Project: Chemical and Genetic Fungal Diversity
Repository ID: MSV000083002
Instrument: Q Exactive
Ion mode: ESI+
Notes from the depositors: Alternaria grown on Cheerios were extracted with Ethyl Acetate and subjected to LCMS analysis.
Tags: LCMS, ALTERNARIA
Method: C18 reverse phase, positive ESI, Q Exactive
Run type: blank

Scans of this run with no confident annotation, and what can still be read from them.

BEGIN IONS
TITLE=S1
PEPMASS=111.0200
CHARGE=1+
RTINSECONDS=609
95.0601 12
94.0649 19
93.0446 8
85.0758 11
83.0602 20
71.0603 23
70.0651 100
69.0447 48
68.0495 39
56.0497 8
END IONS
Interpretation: No confident match or formula.

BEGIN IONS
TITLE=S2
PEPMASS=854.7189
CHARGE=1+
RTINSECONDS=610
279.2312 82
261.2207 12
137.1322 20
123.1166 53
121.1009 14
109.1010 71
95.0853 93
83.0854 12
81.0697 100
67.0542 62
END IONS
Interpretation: C54H96NO6+; most likely C54H92O6 as [M+NH4]+. No structure assigned. Likely class: Glycerolipids. This scan alone may not settle the call. Confidence 0.83.
Peak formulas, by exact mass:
  279.2312: C18H31O2+
  261.2207: C18H29O+
  137.1322: C10H17+
  123.1166: C9H15+
  121.1009: C9H13+
  109.1010: C8H13+
  95.0853: C7H11+
  83.0854: C6H11+
  81.0697: C6H9+
  67.0542: C5H7+

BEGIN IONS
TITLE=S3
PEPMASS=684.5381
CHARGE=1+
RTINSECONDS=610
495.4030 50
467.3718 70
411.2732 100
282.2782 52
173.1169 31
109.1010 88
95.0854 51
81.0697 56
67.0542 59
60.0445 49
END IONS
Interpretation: Ion formula probably C39H74NO8+. This scan alone may not settle the call. Confidence 0.71.
Peak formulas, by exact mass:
  495.4030: C30H55O5+ loss of C9H19NO3
  467.3718: C28H51O5+
  411.2732: C23H39O6+
  282.2782: C18H36NO+
  173.1169: C9H17O3+
  109.1010: C8H13+
  95.0854: C7H11+
  81.0697: C6H9+
  67.0542: C5H7+

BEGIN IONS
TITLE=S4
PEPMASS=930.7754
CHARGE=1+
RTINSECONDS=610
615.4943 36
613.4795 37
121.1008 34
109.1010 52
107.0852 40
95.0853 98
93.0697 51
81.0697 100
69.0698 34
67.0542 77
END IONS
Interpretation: C57H104NO8+; most likely C57H100O8 as [M+NH4]+. No structure assigned. Confidence 0.87.
Peak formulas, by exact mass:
  613.4795: C39H65O5+
  121.1008: C9H13+
  109.1010: C8H13+
  107.0852: C8H11+
  95.0853: C7H11+
  93.0697: C7H9+
  81.0697: C6H9+
  69.0698: C5H9+
  67.0542: C5H7+

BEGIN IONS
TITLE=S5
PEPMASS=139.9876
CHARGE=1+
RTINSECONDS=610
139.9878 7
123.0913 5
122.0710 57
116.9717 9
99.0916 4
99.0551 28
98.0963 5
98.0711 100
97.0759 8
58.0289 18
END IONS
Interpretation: Unassigned.

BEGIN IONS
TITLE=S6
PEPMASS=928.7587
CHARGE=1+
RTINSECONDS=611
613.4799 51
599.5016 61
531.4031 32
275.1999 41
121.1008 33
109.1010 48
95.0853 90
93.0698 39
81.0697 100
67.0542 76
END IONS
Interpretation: Ion formula probably C57H102NO8+.
Peak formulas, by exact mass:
  613.4799: C39H65O5+
  599.5016: C39H67O4+
  531.4031: C33H55O5+
  275.1999: C18H27O2+
  121.1008: C9H13+
  109.1010: C8H13+
  95.0853: C7H11+
  93.0698: C7H9+
  81.0697: C6H9+
  67.0542: C5H7+

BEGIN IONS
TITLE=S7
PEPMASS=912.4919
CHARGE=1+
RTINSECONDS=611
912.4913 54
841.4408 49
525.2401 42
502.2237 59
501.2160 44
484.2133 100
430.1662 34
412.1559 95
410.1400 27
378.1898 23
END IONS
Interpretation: Ion formula probably C46H74NO17+. This ion alone may not settle the call. Confidence 0.54.
Peak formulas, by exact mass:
  912.4913: C46H74NO17+ (precursor)
  841.4408: C42H67NO16+•
  525.2401: C22H39NO13+•
  501.2160: C20H37O14+
  410.1400: C16H26O12+•
  378.1898: C20H28NO6+

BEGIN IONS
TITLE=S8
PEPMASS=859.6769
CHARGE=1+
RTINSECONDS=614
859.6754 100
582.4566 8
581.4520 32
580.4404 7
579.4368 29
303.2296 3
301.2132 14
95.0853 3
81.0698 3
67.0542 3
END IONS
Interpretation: Ion formula probably C54H92NaO6+. Confidence 0.61.
Peak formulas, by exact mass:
  859.6754: C54H92NaO6+ (precursor)
  581.4520: C36H62NaO4+
  579.4368: C36H60NaO4+
  303.2296: C18H32NaO2+
  301.2132: C18H30NaO2+
  95.0853: C7H11+
  81.0698: C6H9+
  67.0542: C5H7+
